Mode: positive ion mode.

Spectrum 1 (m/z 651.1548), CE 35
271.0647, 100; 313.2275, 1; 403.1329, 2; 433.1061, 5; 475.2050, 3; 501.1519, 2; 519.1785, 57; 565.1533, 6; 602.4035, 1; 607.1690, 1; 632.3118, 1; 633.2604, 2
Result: Tentative composition C29H31O17+. RT 57.2 min.

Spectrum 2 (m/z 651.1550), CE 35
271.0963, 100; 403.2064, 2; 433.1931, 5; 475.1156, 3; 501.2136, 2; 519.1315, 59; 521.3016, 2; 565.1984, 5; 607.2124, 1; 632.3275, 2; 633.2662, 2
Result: Composition C29H31O17+; not identified further. This scan alone may not settle the call. Confidence 0.98. RT 57.6 min.
Peaks: 271.0963 C16H15O4+

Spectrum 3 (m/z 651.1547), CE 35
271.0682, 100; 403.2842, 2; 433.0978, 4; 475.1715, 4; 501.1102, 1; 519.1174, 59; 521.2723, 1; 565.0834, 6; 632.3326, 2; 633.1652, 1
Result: Composition C29H31O17+; not identified further. This scan alone may not settle the call. RT 57.7 min.

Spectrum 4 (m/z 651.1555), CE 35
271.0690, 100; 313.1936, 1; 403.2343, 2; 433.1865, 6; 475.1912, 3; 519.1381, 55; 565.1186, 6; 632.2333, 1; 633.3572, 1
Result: Composition C29H31O17+; not identified further. This scan alone may not settle the call. Much of the strong signal is not assigned to this ion. RT 57.7 min.

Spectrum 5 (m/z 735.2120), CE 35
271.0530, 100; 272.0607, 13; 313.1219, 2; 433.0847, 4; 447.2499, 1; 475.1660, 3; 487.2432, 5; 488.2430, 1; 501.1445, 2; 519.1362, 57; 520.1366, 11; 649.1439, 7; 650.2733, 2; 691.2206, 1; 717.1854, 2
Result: Candidate ion formulas, none certain: C28H40N4O17P+ (score 0.09, explains 93%). RT 58.0 min.

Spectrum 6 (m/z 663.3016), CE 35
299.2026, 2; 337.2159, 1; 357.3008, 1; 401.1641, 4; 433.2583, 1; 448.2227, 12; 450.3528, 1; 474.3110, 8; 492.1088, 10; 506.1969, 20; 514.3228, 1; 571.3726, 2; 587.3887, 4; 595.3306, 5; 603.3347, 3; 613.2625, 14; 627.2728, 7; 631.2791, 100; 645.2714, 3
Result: No annotation. RT 58.1 min.

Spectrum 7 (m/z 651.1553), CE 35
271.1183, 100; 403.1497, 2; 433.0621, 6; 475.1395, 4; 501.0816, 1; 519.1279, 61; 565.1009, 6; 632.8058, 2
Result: Composition C29H31O17+; not identified further. This scan alone may not settle the call. Confidence 0.98. RT 58.1 min.
Peaks: 519.1279 C28H23O10+; 433.0621 C16H17O14+; 271.1183 C13H19O6+

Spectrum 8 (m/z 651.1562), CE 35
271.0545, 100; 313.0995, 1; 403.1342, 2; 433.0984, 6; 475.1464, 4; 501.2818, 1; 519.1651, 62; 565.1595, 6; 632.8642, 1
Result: Composition C29H31O17+; not identified further. This scan alone may not settle the call. Confidence 0.98. RT 58.2 min.
Peaks: 433.0984 C17H21O13+

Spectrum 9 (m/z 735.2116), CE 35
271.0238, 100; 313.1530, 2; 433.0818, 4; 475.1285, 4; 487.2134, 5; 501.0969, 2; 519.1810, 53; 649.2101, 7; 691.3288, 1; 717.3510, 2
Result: Candidate ion formulas, none certain: C28H40N4O17P+ (score 0.16, explains 92%). RT 58.4 min.

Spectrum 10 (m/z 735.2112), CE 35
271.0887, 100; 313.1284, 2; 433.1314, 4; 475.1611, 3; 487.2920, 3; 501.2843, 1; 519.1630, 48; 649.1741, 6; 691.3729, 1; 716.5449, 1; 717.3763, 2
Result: Candidate ion formulas, none certain: C28H40N4O17P+ (score 0.11, explains 88%). RT 58.5 min.

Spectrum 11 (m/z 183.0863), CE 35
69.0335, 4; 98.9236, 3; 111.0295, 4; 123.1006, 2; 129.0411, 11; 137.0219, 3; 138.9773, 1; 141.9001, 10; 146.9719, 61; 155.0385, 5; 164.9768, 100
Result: Tentative composition C6H15O6+. Much of the strong signal is not assigned to this ion. RT 58.6 min.

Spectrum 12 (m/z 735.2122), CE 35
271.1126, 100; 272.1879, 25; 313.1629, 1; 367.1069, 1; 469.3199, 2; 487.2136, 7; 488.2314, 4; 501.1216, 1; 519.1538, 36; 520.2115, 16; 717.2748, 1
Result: Candidate ion formulas, none certain: C28H40N4O17P+ (score 0.08, explains 93%). RT 58.8 min.

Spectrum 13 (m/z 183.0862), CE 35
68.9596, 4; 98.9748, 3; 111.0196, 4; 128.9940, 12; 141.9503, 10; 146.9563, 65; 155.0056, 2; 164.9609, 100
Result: Tentative composition C6H15O6+. This scan alone may not settle the call. Much of the strong signal is not assigned to this ion. RT 58.9 min.

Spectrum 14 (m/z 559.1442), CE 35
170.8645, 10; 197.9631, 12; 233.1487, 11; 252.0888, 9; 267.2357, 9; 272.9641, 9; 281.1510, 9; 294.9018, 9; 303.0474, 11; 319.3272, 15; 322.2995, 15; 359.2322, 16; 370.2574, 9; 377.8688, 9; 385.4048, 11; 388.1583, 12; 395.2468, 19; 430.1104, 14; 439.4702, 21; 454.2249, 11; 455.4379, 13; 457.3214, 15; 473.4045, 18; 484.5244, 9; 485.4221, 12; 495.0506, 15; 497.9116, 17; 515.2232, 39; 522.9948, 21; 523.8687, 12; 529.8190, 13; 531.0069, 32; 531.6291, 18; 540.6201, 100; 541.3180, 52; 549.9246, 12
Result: Tentative composition C27H27O13+. Much of the strong signal is not assigned to this ion. RT 58.9 min.

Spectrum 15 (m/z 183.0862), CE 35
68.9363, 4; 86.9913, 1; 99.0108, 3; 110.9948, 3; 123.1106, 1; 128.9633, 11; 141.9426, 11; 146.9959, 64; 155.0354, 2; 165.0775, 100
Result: Tentative composition C6H15O6+. RT 59.5 min.

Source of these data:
Listed for the study as a whole: Petroselinum crispum, blank sample
Mass spectrometer: LTQ-FT (Thermo Fisher Scientific)
Run details: tissue: shoot; organism: Petroselinum crispum; treatment: cultivation shelf grown; cultivar: Paramount
Project: LC-MS analysis of parsley
Repository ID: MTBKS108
